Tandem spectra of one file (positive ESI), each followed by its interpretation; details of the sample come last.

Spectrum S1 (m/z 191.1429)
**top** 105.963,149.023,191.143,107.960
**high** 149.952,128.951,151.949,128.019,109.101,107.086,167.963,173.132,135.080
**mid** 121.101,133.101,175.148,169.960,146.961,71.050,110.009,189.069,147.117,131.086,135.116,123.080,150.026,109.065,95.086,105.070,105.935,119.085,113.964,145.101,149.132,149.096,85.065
Tentative composition C13H19O+. Retention 1859 s.

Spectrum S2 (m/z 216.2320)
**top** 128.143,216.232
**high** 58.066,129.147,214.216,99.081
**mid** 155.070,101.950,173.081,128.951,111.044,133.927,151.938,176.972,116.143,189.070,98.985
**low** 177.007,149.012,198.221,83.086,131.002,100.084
Ion C13H30NO+, likely [M+H]+ of C13H29NO; structure open. Retention 1862 s.
Peaks:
58.066 = C3H8N+
99.081 = C6H11O+
116.143 = C7H18N+
128.143 = C8H18N+ loss of C5H12O
216.232 = C13H30NO+ precursor

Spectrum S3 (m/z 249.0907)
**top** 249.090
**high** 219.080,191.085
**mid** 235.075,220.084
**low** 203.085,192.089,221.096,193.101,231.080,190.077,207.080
Tentative composition C17H13O2+. Retention 1864 s.
Peaks:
191.085 = C15H11+ loss of C2H2O2
193.101 = C15H13+ loss of C2O2
203.085 = C16H11+ loss of CH2O2
219.080 = C16H11O+ loss of CH2O
221.096 = C16H13O+ loss of CO
231.080 = C17H11O+ loss of H2O
235.075 = C16H11O2+ loss of CH2
249.090 = C17H13O2+ precursor

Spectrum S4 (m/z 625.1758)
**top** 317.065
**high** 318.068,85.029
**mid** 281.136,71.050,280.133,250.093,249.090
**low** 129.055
The ion is C28H33O16+. Retention 1865 s.

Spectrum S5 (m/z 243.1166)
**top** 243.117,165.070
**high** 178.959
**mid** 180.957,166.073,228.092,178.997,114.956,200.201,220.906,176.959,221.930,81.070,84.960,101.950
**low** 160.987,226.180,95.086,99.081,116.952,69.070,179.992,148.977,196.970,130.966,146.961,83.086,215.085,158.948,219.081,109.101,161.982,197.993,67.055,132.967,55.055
Tentative composition C19H15+. Retention 1866 s.
Peaks:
165.070 = C13H9+ loss of C6H6
243.117 = C19H15+ precursor

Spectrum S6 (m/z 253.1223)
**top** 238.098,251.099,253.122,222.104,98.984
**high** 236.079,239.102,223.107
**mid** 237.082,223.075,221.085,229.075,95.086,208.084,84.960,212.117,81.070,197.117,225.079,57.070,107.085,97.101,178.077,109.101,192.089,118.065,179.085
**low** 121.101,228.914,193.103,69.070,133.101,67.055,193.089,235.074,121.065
Tentative composition C17H17O2+. Retention 1858 s.

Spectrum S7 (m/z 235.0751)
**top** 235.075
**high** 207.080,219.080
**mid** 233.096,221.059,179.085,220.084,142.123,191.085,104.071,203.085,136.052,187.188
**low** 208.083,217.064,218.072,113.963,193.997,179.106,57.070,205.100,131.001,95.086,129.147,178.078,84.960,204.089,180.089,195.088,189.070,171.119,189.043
Tentative composition C16H11O2+. Retention 1859 s.

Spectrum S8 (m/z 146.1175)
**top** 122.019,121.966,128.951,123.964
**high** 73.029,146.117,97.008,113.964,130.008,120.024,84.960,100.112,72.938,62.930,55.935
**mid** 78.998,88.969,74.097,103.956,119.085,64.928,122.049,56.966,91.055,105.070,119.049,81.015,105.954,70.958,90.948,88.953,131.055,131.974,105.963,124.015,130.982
Tentative composition C7H16NO2+. Some main peaks are unassigned, so the spectrum may be mixed. Retention 1868 s.

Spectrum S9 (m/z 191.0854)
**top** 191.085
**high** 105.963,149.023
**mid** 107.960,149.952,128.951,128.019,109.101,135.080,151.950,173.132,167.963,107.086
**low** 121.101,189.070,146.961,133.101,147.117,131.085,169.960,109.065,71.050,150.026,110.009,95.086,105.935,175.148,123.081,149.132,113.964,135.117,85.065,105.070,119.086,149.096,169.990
Tentative composition C15H11+. Possibly formed in the source. Retention 1861 s.

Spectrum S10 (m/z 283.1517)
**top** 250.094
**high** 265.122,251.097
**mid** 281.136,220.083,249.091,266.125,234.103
Probably not a sample metabolite as such: calcium adduct ion, CaC13H27N2S+. Retention 1864 s.

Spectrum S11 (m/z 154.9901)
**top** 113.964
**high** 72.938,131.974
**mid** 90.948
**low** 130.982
Likely inorganic or metal-containing ion. Retention 1862 s.

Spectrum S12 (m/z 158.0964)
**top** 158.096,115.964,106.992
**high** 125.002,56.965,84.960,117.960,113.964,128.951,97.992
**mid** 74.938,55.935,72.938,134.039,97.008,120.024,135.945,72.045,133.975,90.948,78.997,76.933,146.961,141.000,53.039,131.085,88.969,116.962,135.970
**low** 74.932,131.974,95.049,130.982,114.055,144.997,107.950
Low-mass fragments fit 131.085 C10H11+. Retention 1861 s.

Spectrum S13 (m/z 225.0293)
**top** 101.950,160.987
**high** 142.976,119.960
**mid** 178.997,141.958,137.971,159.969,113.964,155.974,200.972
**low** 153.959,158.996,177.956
Likely inorganic or metal-containing ion. Retention 1865 s.

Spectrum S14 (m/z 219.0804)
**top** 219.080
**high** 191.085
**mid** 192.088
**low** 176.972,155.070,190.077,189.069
Ion C16H11O+, likely [M+H]+ of C16H10O; structure open. Retention 1861 s.
Peaks:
191.085 = C15H11+ loss of CO
219.080 = C16H11O+ precursor

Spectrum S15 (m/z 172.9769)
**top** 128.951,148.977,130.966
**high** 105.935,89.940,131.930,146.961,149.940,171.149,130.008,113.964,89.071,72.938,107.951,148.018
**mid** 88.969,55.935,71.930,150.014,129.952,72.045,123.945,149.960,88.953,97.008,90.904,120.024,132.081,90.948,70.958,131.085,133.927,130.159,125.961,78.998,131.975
Likely inorganic or metal-containing ion. Retention 1865 s.

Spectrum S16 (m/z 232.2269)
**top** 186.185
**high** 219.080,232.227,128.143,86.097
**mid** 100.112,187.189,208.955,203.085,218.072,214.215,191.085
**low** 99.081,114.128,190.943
Ion C13H30NO2+, likely [M+H]+ of C13H29NO2; structure open. Retention 1860 s.
Peaks:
86.097 = C5H12N+
100.112 = C6H14N+
128.143 = C8H18N+
186.185 = C11H24NO+ loss of C2H6O
232.227 = C13H30NO2+ precursor

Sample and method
Species: Nelumbo nucifera
Mass spectrometer: Q Exactive
Study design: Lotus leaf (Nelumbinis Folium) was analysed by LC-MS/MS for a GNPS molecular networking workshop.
This injection: method: Q Exactive; material: leaf
Project: Workshop molecular network
